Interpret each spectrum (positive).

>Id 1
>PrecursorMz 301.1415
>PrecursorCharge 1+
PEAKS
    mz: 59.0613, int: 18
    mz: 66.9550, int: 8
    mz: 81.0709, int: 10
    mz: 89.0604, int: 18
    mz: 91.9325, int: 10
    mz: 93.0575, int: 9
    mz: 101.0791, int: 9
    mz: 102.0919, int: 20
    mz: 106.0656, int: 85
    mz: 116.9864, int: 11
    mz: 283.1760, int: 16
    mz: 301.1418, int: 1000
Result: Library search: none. Ranked ion formulas (unconfirmed): C14H17N6O2+ (score 0.13, explains 63%). Low-mass fragments fit 106.0656 C7H8N+, 89.0604 C4H9O2+, 81.0709 C6H9+, 59.0613 C2H7N2+. Observed at 1 s.

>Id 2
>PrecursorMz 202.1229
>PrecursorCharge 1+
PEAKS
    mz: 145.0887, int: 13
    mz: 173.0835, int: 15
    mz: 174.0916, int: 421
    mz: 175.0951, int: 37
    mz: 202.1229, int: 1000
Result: [M+H]+ of C13H15NO; best candidate, uncertain: 6-ethoxy-2,4-dimethylquinoline, CCOc1ccc2nc(C)cc(C)c2c1. Likely class: Quinolines and derivatives. Observed at 1 s.
Possible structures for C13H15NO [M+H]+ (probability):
- 6-ethoxy-2,4-dimethylquinoline, CCOc1ccc2nc(C)cc(C)c2c1: 67%
- other: 33%

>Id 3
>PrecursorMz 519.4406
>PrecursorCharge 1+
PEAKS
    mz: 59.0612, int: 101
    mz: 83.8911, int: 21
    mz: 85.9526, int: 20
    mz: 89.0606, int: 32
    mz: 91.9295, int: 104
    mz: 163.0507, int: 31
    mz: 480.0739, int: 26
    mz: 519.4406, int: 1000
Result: Composition C31H60NaO4+; not identified further. This ion alone may not settle the call. Observed at 3 s.

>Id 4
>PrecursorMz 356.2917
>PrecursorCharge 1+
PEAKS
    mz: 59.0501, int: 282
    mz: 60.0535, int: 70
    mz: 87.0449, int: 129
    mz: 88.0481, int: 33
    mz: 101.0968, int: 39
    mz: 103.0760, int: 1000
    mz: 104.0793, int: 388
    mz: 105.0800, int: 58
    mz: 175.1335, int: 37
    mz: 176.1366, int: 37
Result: Likely formula C17H36O6 ([M+NH4]+, ion C17H40NO6+). What was isolated is the M+2 isotope of that ion. Observed at 3 s.

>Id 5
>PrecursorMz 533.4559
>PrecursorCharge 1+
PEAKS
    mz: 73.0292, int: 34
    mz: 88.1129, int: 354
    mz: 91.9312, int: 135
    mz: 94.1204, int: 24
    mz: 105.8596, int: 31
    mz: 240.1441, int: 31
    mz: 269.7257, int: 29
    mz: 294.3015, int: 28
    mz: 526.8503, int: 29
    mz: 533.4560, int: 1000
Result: Composition C32H62NaO4+; not identified further. This ion alone may not settle the call. Observed at 12 s.

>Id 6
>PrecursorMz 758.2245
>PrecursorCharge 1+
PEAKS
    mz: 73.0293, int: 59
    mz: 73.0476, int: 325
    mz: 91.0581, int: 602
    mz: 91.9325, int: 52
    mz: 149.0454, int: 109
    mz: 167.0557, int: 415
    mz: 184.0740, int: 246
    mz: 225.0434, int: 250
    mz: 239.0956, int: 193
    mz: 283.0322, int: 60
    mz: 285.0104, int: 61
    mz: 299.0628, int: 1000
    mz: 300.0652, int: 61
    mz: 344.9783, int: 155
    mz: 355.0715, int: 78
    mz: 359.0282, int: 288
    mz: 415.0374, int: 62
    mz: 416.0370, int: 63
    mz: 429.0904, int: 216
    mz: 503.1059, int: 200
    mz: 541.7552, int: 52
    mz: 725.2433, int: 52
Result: Likely siloxane background ion. Observed at 13 s.

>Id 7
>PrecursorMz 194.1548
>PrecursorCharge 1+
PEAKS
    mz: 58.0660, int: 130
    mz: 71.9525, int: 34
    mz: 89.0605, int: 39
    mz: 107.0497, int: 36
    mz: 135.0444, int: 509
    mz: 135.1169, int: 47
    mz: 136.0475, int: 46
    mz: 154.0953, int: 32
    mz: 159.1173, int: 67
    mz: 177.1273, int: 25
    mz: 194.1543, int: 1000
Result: Likely formula C12H19NO ([M+H]+, ion C12H20NO+). Observed at 23 s.

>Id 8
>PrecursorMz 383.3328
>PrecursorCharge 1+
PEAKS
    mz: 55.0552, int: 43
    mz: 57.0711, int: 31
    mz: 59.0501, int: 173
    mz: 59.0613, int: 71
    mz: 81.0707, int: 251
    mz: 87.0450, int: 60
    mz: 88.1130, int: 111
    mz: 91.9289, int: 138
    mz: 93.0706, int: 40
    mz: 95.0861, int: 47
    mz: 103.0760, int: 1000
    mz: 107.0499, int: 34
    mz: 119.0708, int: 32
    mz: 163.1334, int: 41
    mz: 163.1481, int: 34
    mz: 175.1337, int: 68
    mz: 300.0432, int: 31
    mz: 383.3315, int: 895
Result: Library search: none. No formula scored well. Low-mass fragments fit 88.1130 C5H14N+, 87.0450 C4H7O2+, 81.0707 C6H9+, 59.0613 C2H7N2+, 59.0501 C3H7O+. Observed at 23 s.

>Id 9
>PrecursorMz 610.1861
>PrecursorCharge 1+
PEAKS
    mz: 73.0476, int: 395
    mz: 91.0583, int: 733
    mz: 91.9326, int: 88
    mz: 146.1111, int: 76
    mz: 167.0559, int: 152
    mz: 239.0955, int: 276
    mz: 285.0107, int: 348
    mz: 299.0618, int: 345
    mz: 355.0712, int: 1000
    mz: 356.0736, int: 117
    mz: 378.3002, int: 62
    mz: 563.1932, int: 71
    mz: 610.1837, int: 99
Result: Likely siloxane background ion. Observed at 23 s.

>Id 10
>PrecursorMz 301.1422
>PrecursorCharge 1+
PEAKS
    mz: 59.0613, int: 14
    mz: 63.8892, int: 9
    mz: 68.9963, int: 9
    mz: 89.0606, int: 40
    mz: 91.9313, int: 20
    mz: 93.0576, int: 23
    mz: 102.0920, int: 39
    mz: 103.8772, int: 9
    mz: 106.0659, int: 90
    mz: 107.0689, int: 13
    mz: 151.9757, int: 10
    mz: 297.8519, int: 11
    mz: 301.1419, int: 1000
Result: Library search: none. No formula scored well. Low-mass fragments fit 106.0659 C7H8N+, 89.0606 C4H9O2+, 59.0613 C2H7N2+. Observed at 34 s.

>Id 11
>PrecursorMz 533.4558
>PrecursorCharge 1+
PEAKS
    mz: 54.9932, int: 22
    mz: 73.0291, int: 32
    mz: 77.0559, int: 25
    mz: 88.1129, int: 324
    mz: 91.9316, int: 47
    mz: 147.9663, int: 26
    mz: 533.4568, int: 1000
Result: Composition C32H62NaO4+; not identified further. This ion alone may not settle the call. Observed at 38 s.

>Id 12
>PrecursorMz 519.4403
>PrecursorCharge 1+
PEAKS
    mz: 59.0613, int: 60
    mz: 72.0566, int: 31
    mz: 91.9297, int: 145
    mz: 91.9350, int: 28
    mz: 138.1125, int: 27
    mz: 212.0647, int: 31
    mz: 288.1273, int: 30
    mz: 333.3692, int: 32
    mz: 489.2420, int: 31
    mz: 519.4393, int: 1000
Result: Composition C31H60NaO4+; not identified further. This ion alone may not settle the call. Observed at 47 s.

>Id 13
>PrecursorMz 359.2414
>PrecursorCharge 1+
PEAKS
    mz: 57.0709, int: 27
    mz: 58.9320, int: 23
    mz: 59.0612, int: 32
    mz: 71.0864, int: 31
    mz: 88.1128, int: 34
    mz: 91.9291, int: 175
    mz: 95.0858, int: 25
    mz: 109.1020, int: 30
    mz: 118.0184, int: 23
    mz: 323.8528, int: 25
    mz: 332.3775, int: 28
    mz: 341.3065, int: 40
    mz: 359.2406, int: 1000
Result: Composition C17H36NaO6+; not identified further. This ion alone may not settle the call. Observed at 48 s.

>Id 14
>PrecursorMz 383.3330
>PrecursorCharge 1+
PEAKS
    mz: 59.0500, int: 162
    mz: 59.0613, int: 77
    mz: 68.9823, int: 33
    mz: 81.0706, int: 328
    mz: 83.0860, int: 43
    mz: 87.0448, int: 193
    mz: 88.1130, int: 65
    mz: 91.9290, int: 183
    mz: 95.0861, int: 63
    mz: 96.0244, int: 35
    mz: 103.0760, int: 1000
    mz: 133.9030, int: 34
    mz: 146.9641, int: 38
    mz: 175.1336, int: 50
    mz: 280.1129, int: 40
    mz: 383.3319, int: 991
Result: Ion formula probably C27H43O+. A better scan would help confirm this. Observed at 49 s.

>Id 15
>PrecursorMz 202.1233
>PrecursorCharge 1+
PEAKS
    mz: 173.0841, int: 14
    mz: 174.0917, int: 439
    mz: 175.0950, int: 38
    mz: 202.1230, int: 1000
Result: [M+H]+ of C13H15NO; best candidate, uncertain: 6-ethoxy-2,4-dimethylquinoline, CCOc1ccc2nc(C)cc(C)c2c1. Likely class: Quinolines and derivatives. Observed at 60 s.
Possible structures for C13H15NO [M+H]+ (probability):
- 6-ethoxy-2,4-dimethylquinoline, CCOc1ccc2nc(C)cc(C)c2c1: 67%
- other: 33%

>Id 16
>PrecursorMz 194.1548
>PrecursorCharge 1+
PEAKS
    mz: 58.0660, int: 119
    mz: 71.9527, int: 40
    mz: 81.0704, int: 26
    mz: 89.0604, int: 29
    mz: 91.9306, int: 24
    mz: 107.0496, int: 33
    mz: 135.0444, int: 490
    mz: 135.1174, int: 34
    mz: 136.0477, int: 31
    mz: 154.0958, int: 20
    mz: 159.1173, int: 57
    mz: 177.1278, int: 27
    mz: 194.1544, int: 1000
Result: Likely formula C12H19NO ([M+H]+, ion C12H20NO+). Observed at 65 s.

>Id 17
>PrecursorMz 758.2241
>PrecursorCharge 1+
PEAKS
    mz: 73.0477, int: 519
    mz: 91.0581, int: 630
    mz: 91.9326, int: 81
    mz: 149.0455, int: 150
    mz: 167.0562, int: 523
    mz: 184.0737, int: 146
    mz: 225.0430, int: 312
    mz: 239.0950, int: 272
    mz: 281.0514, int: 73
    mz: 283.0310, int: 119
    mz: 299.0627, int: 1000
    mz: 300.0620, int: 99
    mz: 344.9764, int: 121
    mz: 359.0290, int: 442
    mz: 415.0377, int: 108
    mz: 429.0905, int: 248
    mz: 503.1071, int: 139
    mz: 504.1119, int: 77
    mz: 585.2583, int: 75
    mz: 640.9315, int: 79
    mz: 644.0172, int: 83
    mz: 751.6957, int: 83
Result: Likely siloxane background ion. Observed at 82 s.

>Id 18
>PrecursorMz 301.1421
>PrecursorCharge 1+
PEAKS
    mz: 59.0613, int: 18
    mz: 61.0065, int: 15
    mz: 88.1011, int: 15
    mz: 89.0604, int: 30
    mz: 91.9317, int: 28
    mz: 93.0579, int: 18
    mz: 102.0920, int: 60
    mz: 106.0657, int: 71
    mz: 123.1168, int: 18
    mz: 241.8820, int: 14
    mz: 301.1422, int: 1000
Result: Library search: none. No formula scored well. Low-mass fragments fit 123.1168 C9H15+, 106.0657 C7H8N+, 89.0604 C4H9O2+, 59.0613 C2H7N2+. Observed at 85 s.

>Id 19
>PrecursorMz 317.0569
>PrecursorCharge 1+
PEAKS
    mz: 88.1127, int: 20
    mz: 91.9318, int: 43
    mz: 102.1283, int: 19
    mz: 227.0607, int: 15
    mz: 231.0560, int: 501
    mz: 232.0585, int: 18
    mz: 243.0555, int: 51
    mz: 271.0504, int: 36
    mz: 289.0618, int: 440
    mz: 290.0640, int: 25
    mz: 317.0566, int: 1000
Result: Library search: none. Ranked ion formulas (unconfirmed): C10H13N4O6S+ (score 0.09, explains 70%). Observed at 90 s.

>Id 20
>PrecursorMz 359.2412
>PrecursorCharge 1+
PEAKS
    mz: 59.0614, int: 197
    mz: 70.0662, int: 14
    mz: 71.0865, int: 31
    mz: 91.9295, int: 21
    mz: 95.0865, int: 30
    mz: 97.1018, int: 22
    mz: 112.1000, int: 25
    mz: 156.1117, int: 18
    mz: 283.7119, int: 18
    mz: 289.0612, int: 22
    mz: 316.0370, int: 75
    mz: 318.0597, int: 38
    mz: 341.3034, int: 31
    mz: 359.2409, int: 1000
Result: Composition C17H36NaO6+; not identified further. This ion alone may not settle the call. Observed at 92 s.

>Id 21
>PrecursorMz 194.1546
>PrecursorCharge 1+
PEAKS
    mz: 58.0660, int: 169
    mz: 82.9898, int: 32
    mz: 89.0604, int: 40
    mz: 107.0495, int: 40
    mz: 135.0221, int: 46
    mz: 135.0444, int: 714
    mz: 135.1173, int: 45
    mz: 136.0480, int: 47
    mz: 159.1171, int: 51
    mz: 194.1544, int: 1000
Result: Likely formula C12H19NO ([M+H]+, ion C12H20NO+). Observed at 92 s.

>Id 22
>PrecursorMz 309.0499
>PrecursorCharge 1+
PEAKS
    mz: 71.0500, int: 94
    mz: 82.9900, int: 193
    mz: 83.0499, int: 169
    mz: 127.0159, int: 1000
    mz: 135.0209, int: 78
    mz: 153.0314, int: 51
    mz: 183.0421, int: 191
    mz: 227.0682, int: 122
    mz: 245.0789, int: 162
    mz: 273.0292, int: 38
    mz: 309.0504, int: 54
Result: Ion formula probably C7H19O9P2+. Observed at 92 s.
Possible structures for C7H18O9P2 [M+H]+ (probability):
- COP(=O)(OC)OCC(CO)(CO)COP(O)O (in silico): 14%
- other: 86%

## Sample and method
Organism: Homo sapiens
Instrument: Q-Exactive
Preparation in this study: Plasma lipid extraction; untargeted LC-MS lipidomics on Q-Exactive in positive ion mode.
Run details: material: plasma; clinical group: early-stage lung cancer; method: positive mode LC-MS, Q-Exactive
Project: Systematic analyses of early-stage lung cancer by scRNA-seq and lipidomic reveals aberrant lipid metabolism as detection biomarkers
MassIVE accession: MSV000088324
